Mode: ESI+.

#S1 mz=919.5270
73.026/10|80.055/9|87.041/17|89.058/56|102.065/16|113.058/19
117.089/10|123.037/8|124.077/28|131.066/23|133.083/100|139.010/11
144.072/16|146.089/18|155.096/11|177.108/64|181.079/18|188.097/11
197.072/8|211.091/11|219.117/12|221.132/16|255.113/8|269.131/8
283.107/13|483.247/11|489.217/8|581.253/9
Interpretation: By mass alone: 124.077 C7H10NO+, 89.058 C4H9O2+. Possible markers: 89.058 (polyethylene glycol unit). Elutes at 5.5 min.

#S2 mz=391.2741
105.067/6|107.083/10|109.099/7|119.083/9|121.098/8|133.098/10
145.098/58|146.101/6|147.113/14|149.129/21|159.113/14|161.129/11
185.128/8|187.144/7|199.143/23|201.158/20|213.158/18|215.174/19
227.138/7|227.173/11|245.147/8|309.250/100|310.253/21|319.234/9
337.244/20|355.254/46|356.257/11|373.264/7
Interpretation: Precursor loses 2 H2O to 355.254, 3 H2O to 337.244. Elutes at 6.1 min.

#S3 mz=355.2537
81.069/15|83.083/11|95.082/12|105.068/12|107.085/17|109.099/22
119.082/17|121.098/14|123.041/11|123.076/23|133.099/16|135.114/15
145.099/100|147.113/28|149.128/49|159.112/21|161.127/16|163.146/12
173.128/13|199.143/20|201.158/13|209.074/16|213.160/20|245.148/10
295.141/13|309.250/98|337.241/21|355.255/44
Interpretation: Precursor loses H2O to 337.241, CH2O2 to 309.250. Elutes at 6.1 min.

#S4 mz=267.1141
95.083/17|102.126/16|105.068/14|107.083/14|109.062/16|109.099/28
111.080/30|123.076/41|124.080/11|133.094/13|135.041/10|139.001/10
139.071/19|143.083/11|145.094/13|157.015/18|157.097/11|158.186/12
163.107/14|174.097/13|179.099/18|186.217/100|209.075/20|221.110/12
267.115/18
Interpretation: Precursor loses CH2O2 to 221.110. By mass alone: 102.126 C6H16N+. Elutes at 6.7 min.

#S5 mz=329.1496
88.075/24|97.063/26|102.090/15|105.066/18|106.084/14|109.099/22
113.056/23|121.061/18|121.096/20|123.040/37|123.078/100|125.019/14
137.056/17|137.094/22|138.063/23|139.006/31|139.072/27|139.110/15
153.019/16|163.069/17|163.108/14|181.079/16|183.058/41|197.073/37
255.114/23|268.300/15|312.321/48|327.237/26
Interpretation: By mass alone: 121.096 C4H13N2O2+, 88.075 C4H10NO+. Elutes at 7.1 min.

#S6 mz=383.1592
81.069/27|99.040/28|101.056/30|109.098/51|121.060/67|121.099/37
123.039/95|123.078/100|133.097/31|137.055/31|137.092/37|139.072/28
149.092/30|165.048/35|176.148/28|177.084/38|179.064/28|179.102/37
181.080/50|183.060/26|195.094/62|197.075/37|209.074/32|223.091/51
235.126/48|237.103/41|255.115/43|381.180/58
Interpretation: Not annotated. Elutes at 7.3 min.

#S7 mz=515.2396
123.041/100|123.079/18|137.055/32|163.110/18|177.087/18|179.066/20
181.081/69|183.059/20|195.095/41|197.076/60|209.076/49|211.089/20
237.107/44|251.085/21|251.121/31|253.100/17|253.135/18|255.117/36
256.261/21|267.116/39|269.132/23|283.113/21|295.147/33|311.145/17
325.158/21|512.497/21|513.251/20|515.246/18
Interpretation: Unknown. Elutes at 9.5 min.

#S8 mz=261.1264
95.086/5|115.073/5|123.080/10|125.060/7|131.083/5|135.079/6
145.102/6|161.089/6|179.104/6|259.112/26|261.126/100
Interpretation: The ion is C19H17O+. A better scan would help confirm this. Elutes at 9.5 min.

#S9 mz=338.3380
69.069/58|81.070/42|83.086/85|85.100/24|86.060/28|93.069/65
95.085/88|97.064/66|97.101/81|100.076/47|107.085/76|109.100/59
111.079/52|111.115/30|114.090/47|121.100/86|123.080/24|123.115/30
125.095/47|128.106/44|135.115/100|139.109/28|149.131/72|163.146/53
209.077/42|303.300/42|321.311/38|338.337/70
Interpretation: Precursor loses NH3 to 321.311, H2O + NH3 to 303.300. By mass alone: 97.101 C7H13+, 86.060 C4H8NO+, 85.100 C6H13+, 83.086 C6H11+, 69.069 C5H9+. Elutes at 9.6 min.

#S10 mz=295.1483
95.084/16|97.065/20 C6H9O+|107.087/13 C8H11+|109.064/17 C7H9O+|109.101/18 C8H13+|111.081/12 C7H11O+
119.084/17|121.101/21 C9H13+|123.040/26|123.080/57|133.100/12|137.057/11
137.094/16 C7H14NaO+|145.104/11|151.109/11 C8H16NaO+|159.112/12|177.125/12 C10H18NaO+|179.067/85 C8H12NaO3+
179.099/12|181.081/14|195.097/30|221.112/12|223.093/12|235.090/22
235.128/17 C12H20NaO3+|237.107/100|293.132/30|293.170/25
Interpretation: Ion formula probably C14H24NaO5+. A better scan would help confirm this. Elutes at 9.9 min.

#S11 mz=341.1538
95.085/22|97.064/18 C6H9O+|109.063/21 C5H10NaO+|109.100/24|113.060/10 C6H9O2+|121.059/13
121.099/19|123.041/20|123.079/53|123.114/17|135.117/10 C10H15+|137.057/12
137.093/21 C7H14NaO+|147.113/10|161.130/10|165.051/20 C7H10NaO3+|181.083/23|183.061/29 C7H12NaO4+
209.076/100|211.090/12|223.090/14|237.109/16|255.114/19|265.107/10
267.113/11|339.141/19|339.175/12|341.152/27
Interpretation: Likely formula C15H26O7 ([M+Na]+, ion C15H26NaO7+). A better scan would help confirm this. Elutes at 9.9 min.

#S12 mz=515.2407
95.085/21 C7H11+|97.064/19 C6H9O+|121.063/21|123.041/100|123.079/53|124.084/19
137.055/33|165.090/20|181.081/71|183.062/22|193.082/24|195.097/41
197.076/42|209.074/33|223.091/23|235.132/27|237.109/29|251.088/19
251.126/30|253.102/21|255.117/61|256.262/24|267.117/40|295.149/25
307.148/19 C12H23N2O7+|309.167/20|513.258/25|515.238/19
Interpretation: Ion formula probably C21H35N6O9+. The call may need more than this one scan. Elutes at 10.0 min.

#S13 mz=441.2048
109.065/28 C7H9O+|113.058/26 C4H10NaO2+|121.062/49 C6H10NaO+|123.040/100|123.079/67|137.056/59
137.093/27 C7H14NaO+|139.073/26 C6H12NaO2+|163.070/25|177.087/43 C9H14NaO2+|179.067/26 C8H12NaO3+|179.103/39 C9H16NaO2+
181.082/67|183.061/46 C7H12NaO4+|193.081/57|195.097/33|197.074/37|209.076/62
223.091/38|235.128/40 C12H20NaO3+|237.107/63|251.123/48 C12H20NaO4+|255.118/67|267.118/44
295.148/33|311.142/27|439.224/57|441.208/31 C20H34NaO9+ (precursor)
Interpretation: Likely formula C20H34O9 ([M+Na]+, ion C20H34NaO9+). A better scan would help confirm this. Elutes at 10.1 min.

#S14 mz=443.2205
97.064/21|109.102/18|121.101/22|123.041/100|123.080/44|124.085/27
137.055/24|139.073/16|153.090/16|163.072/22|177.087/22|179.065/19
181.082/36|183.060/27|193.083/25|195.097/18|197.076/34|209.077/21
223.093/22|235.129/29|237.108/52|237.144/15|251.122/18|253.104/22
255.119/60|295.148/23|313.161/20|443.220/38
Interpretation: By mass alone: 109.102 C8H13+. Elutes at 10.1 min.

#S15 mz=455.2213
95.084/28|107.085/31 C8H11+|109.063/23 C5H10NaO+|109.101/24 C8H13+|113.059/23|121.062/34 C6H10NaO+
123.040/100|123.079/37|137.056/56|139.073/23 C6H12NaO2+|169.085/25|177.087/22 C9H14NaO2+
179.064/31|181.082/50|183.061/35 C7H12NaO4+|193.081/27|197.077/31|209.077/86
221.114/26 C11H18NaO3+|235.128/32|237.107/43|251.126/26|255.118/30|267.117/27
295.148/34|323.141/25|325.159/46 C15H26NaO6+|453.241/28
Interpretation: Likely formula C21H36O9 ([M+Na]+, ion C21H36NaO9+). A better scan would help confirm this. Elutes at 10.1 min.

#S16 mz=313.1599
95.085/25 C7H11+|97.063/24 C4H10NaO+|107.085/22|109.064/15|109.100/34|111.043/18
113.059/17|119.084/16|121.100/26|123.041/42|123.079/100|123.114/20
135.114/20|137.093/23 C7H14NaO+|139.073/25 C6H12NaO2+|151.074/15|151.109/22 C8H16NaO+|159.115/15
165.089/16|181.082/89|183.061/53 C7H12NaO4+|195.099/15|237.106/16|253.104/21 C11H18NaO5+
253.142/15|311.143/29|311.181/26|313.158/16
Interpretation: Ion formula probably C14H26NaO6+. Another ion of the same compound would help confirm this. Elutes at 10.2 min.

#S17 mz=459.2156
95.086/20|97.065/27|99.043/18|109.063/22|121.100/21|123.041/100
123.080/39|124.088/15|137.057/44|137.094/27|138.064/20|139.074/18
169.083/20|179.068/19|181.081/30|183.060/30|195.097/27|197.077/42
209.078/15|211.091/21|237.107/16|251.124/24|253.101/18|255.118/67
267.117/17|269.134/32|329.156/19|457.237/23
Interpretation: Likely magnesium adduct ion: MgC16H38N3O8Cl+. Elutes at 10.3 min.

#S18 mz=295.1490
81.069/10 C6H9+|93.070/12 C7H9+|109.099/20|111.043/11 C6H7O2+|119.083/12|121.101/19 C9H13+
123.040/16|123.080/63|124.083/13|135.117/11 C10H15+|137.059/12|137.094/26 C7H14NaO+
159.117/18 C12H15+|161.094/10 C9H14NaO+|163.110/13 C9H16NaO+|165.087/11 C8H14NaO2+|177.088/10 C9H14NaO2+|179.067/80 C8H12NaO3+
195.097/21|205.081/11|221.112/24|235.090/10|235.132/13|237.108/100
238.113/14|293.131/30|293.173/18|295.148/38
Interpretation: Ion formula probably C14H24NaO5+. A better scan would help confirm this. Elutes at 10.4 min.

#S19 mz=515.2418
99.042/30|121.100/32 C9H13+|123.041/100|123.079/45|124.084/24|137.056/63
137.096/40 C9H13O+|179.066/32|179.104/26|181.082/84|183.062/34|193.081/25
195.098/48|197.077/60|209.078/41|211.093/35|237.109/52|239.087/23
251.122/41 C9H19N2O6+|253.102/28|255.118/80|267.118/43|271.114/34|295.149/34
311.143/25|325.158/27 C12H25N2O8+|513.260/28|515.241/33 C21H35N6O9+ (precursor)
Interpretation: Ion formula probably C21H35N6O9+. The call may need more than this one scan. Elutes at 10.5 min.

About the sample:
Sample origin: Homo sapiens
Mass spectrometer: maXis
Preparation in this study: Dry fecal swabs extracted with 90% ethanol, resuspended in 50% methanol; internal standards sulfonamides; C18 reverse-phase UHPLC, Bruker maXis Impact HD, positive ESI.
Sample: material: feces (swab extract); method: C18 RP-UHPLC, positive ESI, Bruker maXis Impact HD; extract: 90% ethanol, resuspended in 50% methanol
Dataset: feeding study
Tags: human, fecal, swab wash test
Accession: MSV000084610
